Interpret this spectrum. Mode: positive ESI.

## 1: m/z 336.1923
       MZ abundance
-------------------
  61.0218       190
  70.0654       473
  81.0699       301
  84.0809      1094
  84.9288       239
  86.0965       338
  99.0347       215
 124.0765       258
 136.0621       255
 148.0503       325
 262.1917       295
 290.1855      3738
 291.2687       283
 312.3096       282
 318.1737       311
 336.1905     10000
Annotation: Ion formula probably C17H26N3O4+. This scan alone may not settle the call. Estimated probability 0.64. Observed at 2.9 min.
Assigned peaks: 336.1905 = precursor; 290.1855 = C16H24N3O2+ loss of CH2O2; 262.1917 = C15H24N3O+ loss of C2H2O3; 148.0503 = C7H6N3O+; 124.0765 = C7H10NO+; 86.0965 = C5H12N+; 84.0809 = C5H10N+; 81.0699 = C6H9+; 70.0654 = C4H8N+
Chance of each structure for C17H25N3O4 [M+H]+: Ile-Gly-Phe, CCC(C)C(N)C(=O)NCC(=O)NC(Cc1ccccc1)C(=O)O, p=0.32; Leu-Gly-Phe, CC(C)CC(N)C(=O)NCC(=O)NC(Cc1ccccc1)C(=O)O, p=0.08; other, p=0.60

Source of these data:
Species: Mus musculus
MS platform: Q Exactive
Sleep: ad libitum
Time: pre sleep deprivation
Material: stool
Method: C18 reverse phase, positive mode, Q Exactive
Strain: C57BL/6N
Latitude and longitude as deposited: 42.06 N, 87.67 W
Extract: methanol-water (1:1)
Treatment: BBS (control)
Title: ONR Primary - Stool
